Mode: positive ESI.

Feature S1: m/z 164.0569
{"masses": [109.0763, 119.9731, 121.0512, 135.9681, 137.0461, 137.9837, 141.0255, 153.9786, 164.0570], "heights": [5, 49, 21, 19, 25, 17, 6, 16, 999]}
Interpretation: Tentative composition C6H6N5O+. CE 20.

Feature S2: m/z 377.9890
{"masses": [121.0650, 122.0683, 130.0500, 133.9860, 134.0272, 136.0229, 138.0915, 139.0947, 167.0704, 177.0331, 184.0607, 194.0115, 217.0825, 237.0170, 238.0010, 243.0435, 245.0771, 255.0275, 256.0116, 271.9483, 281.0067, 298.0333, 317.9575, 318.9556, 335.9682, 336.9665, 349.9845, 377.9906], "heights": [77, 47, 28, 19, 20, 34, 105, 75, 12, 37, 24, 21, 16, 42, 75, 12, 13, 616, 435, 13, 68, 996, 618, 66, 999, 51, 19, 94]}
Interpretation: Mass differences fit SO3 to 298.0333. By mass alone: 138.0915 C8H12NO+, 121.0650 C8H9O+. Formula: undetermined. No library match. CE 20.

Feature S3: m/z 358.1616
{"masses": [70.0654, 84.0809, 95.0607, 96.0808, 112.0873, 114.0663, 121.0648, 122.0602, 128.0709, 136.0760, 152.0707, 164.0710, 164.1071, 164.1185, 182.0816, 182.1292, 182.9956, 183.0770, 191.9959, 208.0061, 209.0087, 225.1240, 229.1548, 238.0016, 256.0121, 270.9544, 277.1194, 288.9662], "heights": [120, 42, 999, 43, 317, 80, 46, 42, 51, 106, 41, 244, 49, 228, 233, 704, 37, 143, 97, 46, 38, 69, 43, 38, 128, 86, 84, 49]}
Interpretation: Tentative composition C15H24N3O7+. CE 40.
Peak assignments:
- m/z 277.1194 C14H17N2O4+ (CH7NO3 lost)
- m/z 229.1548 C11H21N2O3+
- m/z 225.1240 C11H17N2O3+
- m/z 183.0770 C8H11N2O3+
- m/z 182.1292 C9H16N3O+
- m/z 182.0816 C9H12NO3+
- m/z 164.1185 C9H14N3+
- m/z 164.1071 C10H14NO+
- m/z 164.0710 C9H10NO2+
- m/z 152.0707 C8H10NO2+
- m/z 136.0760 C8H10NO+
- m/z 128.0709 C6H10NO2+
- m/z 122.0602 C7H8NO+
- m/z 121.0648 C8H9O+
- m/z 114.0663 C4H8N3O+
- m/z 112.0873 C5H10N3+
- m/z 96.0808 C6H10N+
- m/z 95.0607 C5H7N2+
- m/z 84.0809 C5H10N+
- m/z 70.0654 C4H8N+

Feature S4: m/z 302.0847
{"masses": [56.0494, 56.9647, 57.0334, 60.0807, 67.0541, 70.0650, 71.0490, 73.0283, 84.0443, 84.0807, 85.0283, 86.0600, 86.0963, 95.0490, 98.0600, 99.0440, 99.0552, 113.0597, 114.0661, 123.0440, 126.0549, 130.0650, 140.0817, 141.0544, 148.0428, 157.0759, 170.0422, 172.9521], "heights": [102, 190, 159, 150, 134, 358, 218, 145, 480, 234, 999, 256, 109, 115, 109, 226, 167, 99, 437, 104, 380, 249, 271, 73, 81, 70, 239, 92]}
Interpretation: Mass differences fit C5H8O4 to 170.0422. By mass alone: 141.0544 C7H9O3+, 140.0817 C6H10N3O+, 130.0650 C9H8N+, 126.0549 C6H8NO2+, 123.0440 C7H7O2+, 114.0661 C4H8N3O+, 113.0597 C6H9O2+, 99.0552 C4H7N2O+, 99.0440 C5H7O2+, 98.0600 C5H8NO+, 95.0490 C6H7O+, 86.0963 C5H12N+, 86.0600 C4H8NO+, 85.0283 C4H5O2+, 84.0807 C5H10N+, 84.0443 C4H6NO+, 73.0283 C3H5O2+, 71.0490 C4H7O+, 70.0650 C4H8N+, 67.0541 C5H7+, 60.0807 C3H10N+, 57.0334 C3H5O+, 56.0494 C3H6N+. Possible markers: 130.0650 (indole methylene), 85.0283 (the acylcarnitine marker), 84.0807 (lysine or pipecolate immonium). Formula: undetermined. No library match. CE 50.

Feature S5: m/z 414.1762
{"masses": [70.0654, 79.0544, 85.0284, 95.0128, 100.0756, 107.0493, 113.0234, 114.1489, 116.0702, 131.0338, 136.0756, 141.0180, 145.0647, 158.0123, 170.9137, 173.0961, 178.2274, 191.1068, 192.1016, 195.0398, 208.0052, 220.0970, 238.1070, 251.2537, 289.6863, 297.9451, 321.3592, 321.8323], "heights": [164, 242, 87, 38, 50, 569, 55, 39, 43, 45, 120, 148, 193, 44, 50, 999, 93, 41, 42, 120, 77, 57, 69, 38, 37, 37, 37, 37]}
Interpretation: Likely formula C19H24O9 ([M+NH4]+, ion C19H28NO9+). CE 50.
Peak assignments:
- m/z 238.1070 C12H16NO4+
- m/z 220.0970 C12H14NO3+
- m/z 192.1016 C11H14NO2+
- m/z 191.1068 C12H15O2+
- m/z 173.0961 C12H13O+
- m/z 145.0647 C10H9O+
- m/z 141.0180 C6H5O4+
- m/z 131.0338 C5H7O4+
- m/z 113.0234 C5H5O3+
- m/z 107.0493 C7H7O+
- m/z 85.0284 C4H5O2+
- m/z 79.0544 C6H7+

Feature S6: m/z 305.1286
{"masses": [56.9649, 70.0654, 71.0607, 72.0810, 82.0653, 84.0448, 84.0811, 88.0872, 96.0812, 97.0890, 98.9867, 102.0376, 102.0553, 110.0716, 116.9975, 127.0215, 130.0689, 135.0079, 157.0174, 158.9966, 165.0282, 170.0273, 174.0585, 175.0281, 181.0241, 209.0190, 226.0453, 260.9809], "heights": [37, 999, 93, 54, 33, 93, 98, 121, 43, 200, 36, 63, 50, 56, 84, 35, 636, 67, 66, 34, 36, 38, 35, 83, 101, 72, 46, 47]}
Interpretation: By mass alone: 110.0716 C5H8N3+, 102.0553 C4H8NO2+, 88.0872 C3H10N3+, 84.0811 C5H10N+, 84.0448 C4H6NO+, 72.0810 C4H10N+, 71.0607 C3H7N2+, 70.0654 C4H8N+. Possible markers: 70.0654 (proline immonium). Formula: undetermined. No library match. CE 40.

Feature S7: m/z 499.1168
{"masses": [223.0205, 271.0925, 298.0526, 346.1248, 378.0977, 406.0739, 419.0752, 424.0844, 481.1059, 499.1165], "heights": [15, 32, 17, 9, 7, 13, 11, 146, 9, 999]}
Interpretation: Mass differences fit C2H5NO2 to 424.0844. Tentative formulas, best first: C16H27N4O10S2+ 0.56. The first would be C16H26N4O10S2 as [M+H]+. Under C16H27N4O10S2+: peaks explained: 481.1059 C16H25N4O9S2+, 424.0844 C14H22N3O8S2+, 419.0752 C15H19N2O10S+, 406.0739 C14H20N3O7S2+, 378.0977 C13H20N3O8S+, 346.1248 C13H20N3O8+, 271.0925 C11H15N2O6+. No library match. CE 10.

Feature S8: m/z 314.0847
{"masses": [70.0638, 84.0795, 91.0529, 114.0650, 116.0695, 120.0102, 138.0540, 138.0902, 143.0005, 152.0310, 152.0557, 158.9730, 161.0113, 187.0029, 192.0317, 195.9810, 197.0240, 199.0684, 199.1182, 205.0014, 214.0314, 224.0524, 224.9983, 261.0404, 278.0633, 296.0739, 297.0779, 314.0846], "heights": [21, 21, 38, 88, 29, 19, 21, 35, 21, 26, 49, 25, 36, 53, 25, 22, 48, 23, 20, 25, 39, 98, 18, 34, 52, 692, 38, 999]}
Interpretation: Tentative composition C11H17NNaO8+. CE 25.
Peak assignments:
- m/z 314.0846 C11H17NNaO8+ precursor
- m/z 296.0739 C11H15NNaO7+ (H2O lost)
- m/z 224.0524 C8H11NNaO5+ (C3H6O3 lost)
- m/z 152.0557 C4H10NO5+

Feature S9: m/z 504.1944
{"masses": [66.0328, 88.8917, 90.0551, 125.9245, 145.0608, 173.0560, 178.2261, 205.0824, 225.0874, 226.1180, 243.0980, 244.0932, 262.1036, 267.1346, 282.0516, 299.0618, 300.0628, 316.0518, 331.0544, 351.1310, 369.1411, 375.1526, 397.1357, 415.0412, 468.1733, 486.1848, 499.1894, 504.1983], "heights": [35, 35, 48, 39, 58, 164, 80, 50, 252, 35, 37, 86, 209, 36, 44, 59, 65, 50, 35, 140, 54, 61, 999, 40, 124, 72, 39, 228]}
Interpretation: Mass differences fit 2 H2O to 468.1733. Tentative formulas, best first: C19H30N5O11+ 0.57. The first would be C19H29N5O11 as [M+H]+. Under C19H30N5O11+: fragments: 486.1848 C19H28N5O10+, 468.1733 C19H26N5O9+, 397.1357 C16H21N4O8+, 375.1526 C14H23N4O8+, 369.1411 C15H21N4O7+, 351.1310 C15H19N4O6+, 262.1036 C9H16N3O6+, 244.0932 C9H14N3O5+, 225.0874 C10H13N2O4+, 205.0824 C7H13N2O5+, 173.0560 C6H9N2O4+, 145.0608 C5H9N2O3+, 90.0551 C3H8NO2+. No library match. CE 20.

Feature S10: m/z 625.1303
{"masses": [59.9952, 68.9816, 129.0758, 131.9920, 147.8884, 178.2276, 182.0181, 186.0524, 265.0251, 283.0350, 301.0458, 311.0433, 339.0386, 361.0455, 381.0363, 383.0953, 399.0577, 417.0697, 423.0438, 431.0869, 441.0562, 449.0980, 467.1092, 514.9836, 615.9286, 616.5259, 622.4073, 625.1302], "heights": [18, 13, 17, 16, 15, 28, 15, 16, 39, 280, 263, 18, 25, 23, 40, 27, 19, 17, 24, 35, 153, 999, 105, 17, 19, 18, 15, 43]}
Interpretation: Mass differences fit C6H8O6 to 449.0980. Tentative formulas, best first: C29H25N2O14+ 0.48. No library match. CE 20.

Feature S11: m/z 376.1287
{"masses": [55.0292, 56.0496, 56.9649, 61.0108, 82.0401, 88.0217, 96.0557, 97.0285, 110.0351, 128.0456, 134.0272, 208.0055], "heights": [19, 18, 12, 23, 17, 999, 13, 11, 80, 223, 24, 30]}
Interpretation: By mass alone: 110.0351 C4H4N3O+. Tentative formulas, best first: C13H22N5O6S+ 0.30. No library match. CE 80.

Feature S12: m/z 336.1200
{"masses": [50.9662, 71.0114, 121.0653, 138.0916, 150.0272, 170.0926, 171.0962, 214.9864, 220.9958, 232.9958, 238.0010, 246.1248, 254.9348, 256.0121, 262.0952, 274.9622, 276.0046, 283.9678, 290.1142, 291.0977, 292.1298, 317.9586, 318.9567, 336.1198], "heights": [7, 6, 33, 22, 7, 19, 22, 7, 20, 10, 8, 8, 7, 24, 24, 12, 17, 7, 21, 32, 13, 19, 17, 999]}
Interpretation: Likely formula C15H17N3O6 ([M+H]+, ion C15H18N3O6+). A better scan would help confirm this. CE 20.
Peak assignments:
- m/z 336.1198 C15H18N3O6+ precursor
- m/z 292.1298 C14H18N3O4+ (CO2 lost)
- m/z 291.0977 C14H15N2O5+ (CH3NO lost)
- m/z 290.1142 C14H16N3O4+ (CH2O2 lost)
- m/z 262.0952 C13H14N2O4+•
- m/z 246.1248 C13H16N3O2+ (C2H2O4 lost)
- m/z 170.0926 C7H12N3O2+
- m/z 138.0916 C8H12NO+
- m/z 121.0653 C8H9O+

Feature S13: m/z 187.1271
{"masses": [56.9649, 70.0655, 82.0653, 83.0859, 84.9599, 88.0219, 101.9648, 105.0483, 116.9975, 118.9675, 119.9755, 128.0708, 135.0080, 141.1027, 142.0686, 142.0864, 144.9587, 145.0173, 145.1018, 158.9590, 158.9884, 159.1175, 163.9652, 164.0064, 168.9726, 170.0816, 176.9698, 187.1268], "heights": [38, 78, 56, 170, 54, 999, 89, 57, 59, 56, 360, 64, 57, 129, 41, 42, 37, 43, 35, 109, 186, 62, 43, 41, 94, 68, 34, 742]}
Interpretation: By mass alone: 83.0859 C6H11+, 82.0653 C5H8N+, 70.0655 C4H8N+. Formula: undetermined. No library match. CE 20.

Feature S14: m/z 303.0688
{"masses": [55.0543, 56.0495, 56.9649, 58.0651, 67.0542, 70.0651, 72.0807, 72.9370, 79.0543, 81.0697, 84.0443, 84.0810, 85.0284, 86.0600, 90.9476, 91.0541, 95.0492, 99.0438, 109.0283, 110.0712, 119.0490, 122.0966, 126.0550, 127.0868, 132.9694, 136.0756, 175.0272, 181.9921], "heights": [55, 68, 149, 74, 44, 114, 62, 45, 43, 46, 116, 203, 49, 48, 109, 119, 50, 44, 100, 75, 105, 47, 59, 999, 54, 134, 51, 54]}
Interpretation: By mass alone: 126.0550 C6H8NO2+, 119.0490 C8H7O+, 110.0712 C5H8N3+, 109.0283 C6H5O2+, 91.0541 C7H7+, 84.0810 C5H10N+, 84.0443 C4H6NO+, 72.0807 C4H10N+, 70.0651 C4H8N+, 58.0651 C3H8N+, 56.0495 C3H6N+, 55.0543 C4H7+. Possible markers: 84.0810 (lysine or pipecolate immonium). Tentative formulas, best first: C8H11N6O7+ 0.16. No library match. CE 60.

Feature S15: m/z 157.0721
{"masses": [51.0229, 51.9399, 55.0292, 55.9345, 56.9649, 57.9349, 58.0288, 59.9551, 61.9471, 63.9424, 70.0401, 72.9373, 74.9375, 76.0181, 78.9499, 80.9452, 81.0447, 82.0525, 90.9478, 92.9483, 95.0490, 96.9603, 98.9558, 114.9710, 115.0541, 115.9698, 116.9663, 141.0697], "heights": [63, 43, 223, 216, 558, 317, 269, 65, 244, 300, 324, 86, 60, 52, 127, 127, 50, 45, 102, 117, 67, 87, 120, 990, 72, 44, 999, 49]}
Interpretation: By mass alone: 95.0490 C6H7O+, 81.0447 C4H5N2+, 70.0401 C2H4N3+, 58.0288 C2H4NO+, 55.0292 C2H3N2+, 51.0229 C4H3+. Formula: undetermined. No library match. CE 80.

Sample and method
Species named by the depositors: Homo sapiens
Data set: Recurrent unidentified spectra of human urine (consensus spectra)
